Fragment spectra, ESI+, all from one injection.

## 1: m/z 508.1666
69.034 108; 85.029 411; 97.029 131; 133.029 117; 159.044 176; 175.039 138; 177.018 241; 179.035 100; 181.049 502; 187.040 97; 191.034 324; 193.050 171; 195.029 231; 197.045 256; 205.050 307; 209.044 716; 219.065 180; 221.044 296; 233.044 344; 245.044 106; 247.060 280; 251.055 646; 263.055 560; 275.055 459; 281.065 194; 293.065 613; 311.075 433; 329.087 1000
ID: Tentatively COc1c(O)cc2c(c1O)C1OC(COC3OC(CO)C(O)C(O)C3O)C(O)C(O)C1OC2=O or a related isomer (C20H26O14, [M+NH4]+). Confidence 0.51. Collision energy 27.5.
Possible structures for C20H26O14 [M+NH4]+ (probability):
COc1c(O)cc2c(c1O)C1OC(COC3OC(CO)C(O)C(O)C3O)C(O)C(O)C1OC2=O: 0.26
not listed: 0.74
Annotated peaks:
69.034 C4H5O+
85.029 C4H5O2+
97.029 C5H5O2+
133.029 C8H5O2+
159.044 C10H7O2+
175.039 C10H7O3+
177.018 C9H5O4+
179.035 C9H7O4+
181.049 C9H9O4+
187.040 C11H7O3+
191.034 C10H7O4+
193.050 C10H9O4+
195.029 C9H7O5+
197.045 C9H9O5+
205.050 C11H9O4+
209.044 C10H9O5+
219.065 C12H11O4+
221.044 C11H9O5+
233.044 C12H9O5+
245.044 C13H9O5+
247.060 C13H11O5+
251.055 C12H11O6+
263.055 C13H11O6+
275.055 C14H11O6+
281.065 C13H13O7+
311.075 C14H15O8+
329.087 C14H17O9+

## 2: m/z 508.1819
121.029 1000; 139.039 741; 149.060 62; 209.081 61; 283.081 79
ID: C24H30NO11+; most likely C24H26O11 as [M+NH4]+. No structure assigned. Confidence 0.79. Collision energy 27.5.
Annotated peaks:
121.029 C7H5O2+
139.039 C7H7O3+
149.060 C9H9O2+
209.081 C11H13O4+
283.081 C13H15O7+

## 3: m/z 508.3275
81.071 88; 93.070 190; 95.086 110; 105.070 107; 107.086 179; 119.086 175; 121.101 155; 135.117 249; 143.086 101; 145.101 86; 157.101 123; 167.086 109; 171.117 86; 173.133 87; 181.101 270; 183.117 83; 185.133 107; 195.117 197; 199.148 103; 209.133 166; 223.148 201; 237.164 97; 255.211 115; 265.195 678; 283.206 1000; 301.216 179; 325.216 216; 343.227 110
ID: Best ion formula, uncertain: C28H46NO7+. Confidence 0.82. Collision energy 27.5.
Annotated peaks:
81.071 C6H9+
93.070 C7H9+
95.086 C7H11+
105.070 C8H9+
107.086 C8H11+
119.086 C9H11+
121.101 C9H13+
135.117 C10H15+
143.086 C11H11+
145.101 C11H13+
157.101 C12H13+
167.086 C13H11+
171.117 C13H15+
173.133 C13H17+
181.101 C14H13+
183.117 C14H15+
185.133 C14H17+
195.117 C15H15+
199.148 C15H19+
209.133 C16H17+
223.148 C17H19+
237.164 C18H21+
255.211 C19H27+
265.195 C20H25+
283.206 C20H27O+
301.216 C20H29O2+
343.227 C22H31O3+

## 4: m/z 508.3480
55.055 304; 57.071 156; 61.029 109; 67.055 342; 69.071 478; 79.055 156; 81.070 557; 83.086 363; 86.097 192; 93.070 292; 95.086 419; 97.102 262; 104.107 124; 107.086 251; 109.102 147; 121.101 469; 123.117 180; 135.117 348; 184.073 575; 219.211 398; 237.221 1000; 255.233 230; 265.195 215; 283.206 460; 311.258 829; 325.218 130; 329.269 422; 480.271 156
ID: Low-mass fragments fit 135.117 C10H15+, 123.117 C9H15+, 121.101 C9H13+, 109.102 C8H13+, 107.086 C8H11+, 104.107 C5H14NO+, 97.102 C7H13+, 95.086 C7H11+, 93.070 C7H9+, 86.097 C5H12N+, 83.086 C6H11+, 81.070 C6H9+, 79.055 C6H7+. Collision energy 27.5.

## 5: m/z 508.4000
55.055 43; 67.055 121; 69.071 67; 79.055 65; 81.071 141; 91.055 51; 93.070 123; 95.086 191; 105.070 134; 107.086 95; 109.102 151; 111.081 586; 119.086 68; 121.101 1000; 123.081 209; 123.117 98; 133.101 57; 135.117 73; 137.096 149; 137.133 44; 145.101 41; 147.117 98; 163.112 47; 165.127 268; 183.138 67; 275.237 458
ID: C30H54NO5+; most likely C30H50O5 as [M+NH4]+. No structure assigned. Confidence 0.79. Collision energy 27.5.
Annotated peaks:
55.055 C4H7+
67.055 C5H7+
69.071 C5H9+
79.055 C6H7+
81.071 C6H9+
91.055 C7H7+
93.070 C7H9+
95.086 C7H11+
105.070 C8H9+
107.086 C8H11+
109.102 C8H13+
111.081 C7H11O+
119.086 C9H11+
121.101 C9H13+
123.081 C8H11O+
123.117 C9H15+
133.101 C10H13+
135.117 C10H15+
137.096 C9H13O+
137.133 C10H17+
145.101 C11H13+
147.117 C11H15+
163.112 C11H15O+
165.127 C11H17O+
183.138 C11H19O2+
275.237 C19H31O+

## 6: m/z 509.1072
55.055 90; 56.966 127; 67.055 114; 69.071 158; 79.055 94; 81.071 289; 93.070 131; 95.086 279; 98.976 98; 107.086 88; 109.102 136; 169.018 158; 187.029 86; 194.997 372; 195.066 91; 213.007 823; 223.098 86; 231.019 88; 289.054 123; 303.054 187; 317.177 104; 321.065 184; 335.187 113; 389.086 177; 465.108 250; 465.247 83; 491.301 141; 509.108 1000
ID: Low-mass fragments fit 95.086 C7H11+, 93.070 C7H9+. Collision energy 27.5.

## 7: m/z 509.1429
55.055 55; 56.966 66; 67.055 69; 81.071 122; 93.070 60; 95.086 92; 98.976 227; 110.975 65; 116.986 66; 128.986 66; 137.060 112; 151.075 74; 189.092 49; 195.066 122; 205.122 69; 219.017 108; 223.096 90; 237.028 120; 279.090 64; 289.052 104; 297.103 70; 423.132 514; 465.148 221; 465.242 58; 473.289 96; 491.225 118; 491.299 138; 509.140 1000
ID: Low-mass fragments fit 137.060 C8H9O2+, 95.086 C7H11+, 93.070 C7H9+. Collision energy 27.5.

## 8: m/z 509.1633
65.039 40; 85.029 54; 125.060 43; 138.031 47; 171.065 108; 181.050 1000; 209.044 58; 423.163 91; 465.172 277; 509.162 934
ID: Best ion formula, uncertain: C22H30NaO12+. Confidence 0.59. Collision energy 27.5.
Annotated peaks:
65.039 C5H5+
85.029 C4H5O2+
125.060 C7H9O2+
171.065 C8H11O4+
181.050 C9H9O4+
209.044 C10H9O5+
423.163 C19H28NaO9+ (loss of C3H2O3)
465.172 C21H30NaO10+ (loss of CO2)
509.162 C22H30NaO12+ (precursor)

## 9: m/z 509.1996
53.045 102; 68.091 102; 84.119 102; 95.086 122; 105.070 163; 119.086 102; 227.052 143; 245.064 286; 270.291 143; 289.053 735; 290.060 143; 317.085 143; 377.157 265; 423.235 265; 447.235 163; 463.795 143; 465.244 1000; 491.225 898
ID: Mass differences fit C5H8O4 to 377.157. Low-mass fragments fit 119.086 C9H11+, 105.070 C8H9+, 95.086 C7H11+. Collision energy 27.5.

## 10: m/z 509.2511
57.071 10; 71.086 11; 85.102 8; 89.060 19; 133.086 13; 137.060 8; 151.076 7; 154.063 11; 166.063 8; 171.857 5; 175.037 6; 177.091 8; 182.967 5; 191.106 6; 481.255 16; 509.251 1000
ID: Best ion formula, uncertain: C28H38NaO7+. Confidence 0.81. Collision energy 27.5.
Annotated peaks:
57.071 C4H9+
71.086 C5H11+
85.102 C6H13+
137.060 C8H9O2+
151.076 C9H11O2+
154.063 C8H10O3+•
166.063 C9H10O3+•
175.037 C8H8NaO3+
177.091 C11H13O2+
191.106 C12H15O2+
481.255 C27H38NaO6+ (loss of CO)
509.251 C28H38NaO7+ (precursor)

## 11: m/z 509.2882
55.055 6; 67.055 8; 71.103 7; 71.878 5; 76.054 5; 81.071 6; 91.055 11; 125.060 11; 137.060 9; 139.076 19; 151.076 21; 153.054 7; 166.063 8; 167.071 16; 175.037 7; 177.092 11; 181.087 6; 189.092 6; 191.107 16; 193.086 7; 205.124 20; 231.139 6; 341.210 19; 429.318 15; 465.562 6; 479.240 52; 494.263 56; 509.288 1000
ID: Low-mass fragments fit 151.076 C9H11O2+, 139.076 C8H11O2+, 137.060 C8H9O2+, 125.060 C7H9O2+. Collision energy 27.5.

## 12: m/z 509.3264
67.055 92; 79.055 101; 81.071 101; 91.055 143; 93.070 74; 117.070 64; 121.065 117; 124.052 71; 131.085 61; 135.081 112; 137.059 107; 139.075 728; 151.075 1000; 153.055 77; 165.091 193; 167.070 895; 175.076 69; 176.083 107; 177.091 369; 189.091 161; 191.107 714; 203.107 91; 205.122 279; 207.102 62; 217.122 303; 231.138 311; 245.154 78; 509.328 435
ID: Best ion formula, uncertain: C32H45O5+. Confidence 0.75. Collision energy 27.5.
Possible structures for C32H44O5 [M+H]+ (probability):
CC(C)=CCCC(C)=CCCC(C)=CCCC1(C)CCc2cc(OC(=O)C=CC(=O)O)c(C)c(C)c2O1: 0.18
not listed: 0.82
Annotated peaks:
67.055 C5H7+
79.055 C6H7+
81.071 C6H9+
91.055 C7H7+
93.070 C7H9+
117.070 C9H9+
121.065 C8H9O+
131.085 C10H11+
135.081 C9H11O+
137.059 C8H9O2+
139.075 C8H11O2+
151.075 C9H11O2+
153.055 C8H9O3+
165.091 C10H13O2+
167.070 C9H11O3+
175.076 C11H11O2+
176.083 C11H12O2+•
177.091 C11H13O2+
189.091 C12H13O2+
191.107 C12H15O2+
203.107 C13H15O2+
205.122 C13H17O2+
207.102 C12H15O3+
217.122 C14H17O2+
231.138 C15H19O2+
245.154 C16H21O2+
509.328 C32H45O5+ (precursor)

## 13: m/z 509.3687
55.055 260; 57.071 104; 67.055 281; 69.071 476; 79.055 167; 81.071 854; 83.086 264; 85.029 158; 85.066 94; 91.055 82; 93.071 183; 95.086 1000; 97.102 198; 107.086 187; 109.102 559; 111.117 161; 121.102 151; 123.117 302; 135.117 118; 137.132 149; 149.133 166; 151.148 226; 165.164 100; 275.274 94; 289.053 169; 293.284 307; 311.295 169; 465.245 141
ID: Best ion formula, uncertain: C26H53O9+. Confidence 0.58. Collision energy 27.5.
Annotated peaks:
55.055 C4H7+
57.071 C4H9+
67.055 C5H7+
69.071 C5H9+
79.055 C6H7+
81.071 C6H9+
83.086 C6H11+
85.029 C4H5O2+
85.066 C5H9O+
91.055 C7H7+
93.071 C7H9+
95.086 C7H11+
97.102 C7H13+
107.086 C8H11+
109.102 C8H13+
111.117 C8H15+
121.102 C9H13+
123.117 C9H15+
135.117 C10H15+
137.132 C10H17+
149.133 C11H17+
151.148 C11H19+
165.164 C12H21+
275.274 C20H35+
311.295 C20H39O2+

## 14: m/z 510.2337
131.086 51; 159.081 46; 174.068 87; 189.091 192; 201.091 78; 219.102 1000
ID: Tentatively Schizandriside, COc1cc(C2c3cc(O)c(OC)cc3CC(CO)C2COC2OCC(O)C(O)C2O)ccc1O or a related isomer (C25H32O10, [M+NH4]+). Class: Lignan glycosides. Confidence 0.53. Collision energy 27.5.
Possible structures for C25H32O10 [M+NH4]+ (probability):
Schizandriside, COc1cc(C2c3cc(O)c(OC)cc3CC(CO)C2COC2OCC(O)C(O)C2O)ccc1O: 0.28
Isolariciresinol 9'-O-arabinofuranoside, COc1cc(C2c3cc(O)c(OC)cc3CC(CO)C2COC2OC(CO)C(O)C2O)ccc1O: 0.16
not listed: 0.56
Annotated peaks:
131.086 C10H11+
159.081 C11H11O+
189.091 C12H13O2+
201.091 C13H13O2+
219.102 C13H15O3+

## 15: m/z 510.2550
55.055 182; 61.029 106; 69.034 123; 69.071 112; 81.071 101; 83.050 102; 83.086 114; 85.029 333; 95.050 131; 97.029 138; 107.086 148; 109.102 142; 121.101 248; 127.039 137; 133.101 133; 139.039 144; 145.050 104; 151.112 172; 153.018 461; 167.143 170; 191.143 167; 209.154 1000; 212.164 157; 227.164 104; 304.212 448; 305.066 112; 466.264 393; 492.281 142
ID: Best ion formula, uncertain: C22H40NO12+. Confidence 0.84. Collision energy 27.5.
Annotated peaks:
55.055 C4H7+
61.029 C2H5O2+
69.034 C4H5O+
69.071 C5H9+
81.071 C6H9+
83.050 C5H7O+
83.086 C6H11+
85.029 C4H5O2+
95.050 C6H7O+
97.029 C5H5O2+
107.086 C8H11+
109.102 C8H13+
121.101 C9H13+
127.039 C6H7O3+
133.101 C10H13+
139.039 C7H7O3+
145.050 C6H9O4+
151.112 C10H15O+
153.018 C7H5O4+
167.143 C11H19O+
191.143 C13H19O+
209.154 C13H21O2+
212.164 C12H22NO2+
227.164 C13H23O3+
304.212 C15H30NO5+
466.264 C21H40NO10+ (loss of CO2)

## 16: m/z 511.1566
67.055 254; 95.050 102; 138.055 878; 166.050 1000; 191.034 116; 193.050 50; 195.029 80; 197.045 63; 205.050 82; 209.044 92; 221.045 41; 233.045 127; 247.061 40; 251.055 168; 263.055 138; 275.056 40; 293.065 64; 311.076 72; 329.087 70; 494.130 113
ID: Mass differences fit NH3 to 494.130. Tentative formulas, best first: C22H27N2O12+ (score 0.55, explains 93%); C23H31N2O7S2+ (score 0.32, explains 89%). If C22H27N2O12+: fragments: 494.130 C22H24NO12+, 329.087 C14H17O9+, 311.076 C14H15O8+, 293.065 C14H13O7+, 275.056 C14H11O6+, 263.055 C13H11O6+, 251.055 C12H11O6+, 247.061 C13H11O5+, 233.045 C12H9O5+, 221.045 C11H9O5+, 209.044 C10H9O5+, 205.050 C11H9O4+, 197.045 C9H9O5+, 195.029 C9H7O5+, 193.050 C10H9O4+, 191.034 C10H7O4+, 166.050 C8H8NO3+, 138.055 C7H8NO2+, 95.050 C6H7O+, 67.055 C5H7+. Collision energy 27.5.

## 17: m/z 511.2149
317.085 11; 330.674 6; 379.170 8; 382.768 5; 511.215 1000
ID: Best ion formula, uncertain: C23H36NaO11+. Collision energy 27.5.

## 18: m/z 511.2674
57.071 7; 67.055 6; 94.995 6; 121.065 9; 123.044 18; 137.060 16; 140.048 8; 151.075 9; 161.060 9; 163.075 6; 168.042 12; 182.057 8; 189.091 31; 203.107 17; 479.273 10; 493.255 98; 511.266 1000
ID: Best ion formula, uncertain: C28H40NaO7+. Class: Steroids and steroid derivatives. Confidence 0.64. Collision energy 27.5.
Annotated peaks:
57.071 C4H9+
67.055 C5H7+
121.065 C8H9O+
123.044 C7H7O2+
137.060 C8H9O2+
151.075 C9H11O2+
161.060 C10H9O2+
163.075 C10H11O2+
168.042 C8H8O4+•
189.091 C12H13O2+
203.107 C13H15O2+
493.255 C28H38NaO6+ (loss of H2O)
511.266 C28H40NaO7+ (precursor)

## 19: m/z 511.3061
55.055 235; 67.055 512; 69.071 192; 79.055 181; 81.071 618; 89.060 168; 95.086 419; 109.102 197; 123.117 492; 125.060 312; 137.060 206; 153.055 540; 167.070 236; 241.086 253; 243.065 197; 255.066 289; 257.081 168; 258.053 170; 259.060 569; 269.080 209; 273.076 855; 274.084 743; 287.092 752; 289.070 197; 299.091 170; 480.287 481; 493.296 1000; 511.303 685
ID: Best ion formula, uncertain: C31H43O6+. Confidence 0.87. Collision energy 27.5.
Annotated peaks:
55.055 C4H7+
67.055 C5H7+
69.071 C5H9+
79.055 C6H7+
81.071 C6H9+
95.086 C7H11+
109.102 C8H13+
123.117 C9H15+
125.060 C7H9O2+
137.060 C8H9O2+
153.055 C8H9O3+
167.070 C9H11O3+
241.086 C15H13O3+
243.065 C14H11O4+
255.066 C15H11O4+
257.081 C15H13O4+
258.053 C14H10O5+•
259.060 C14H11O5+
269.080 C16H13O4+
273.076 C15H13O5+
274.084 C15H14O5+•
287.092 C16H15O5+
289.070 C15H13O6+
299.091 C17H15O5+
480.287 C30H40O5+•
493.296 C31H41O5+ (loss of H2O)
511.303 C31H43O6+ (precursor)

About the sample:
Study organism: Ardisia japonica
Instrument: Q Exactive
Data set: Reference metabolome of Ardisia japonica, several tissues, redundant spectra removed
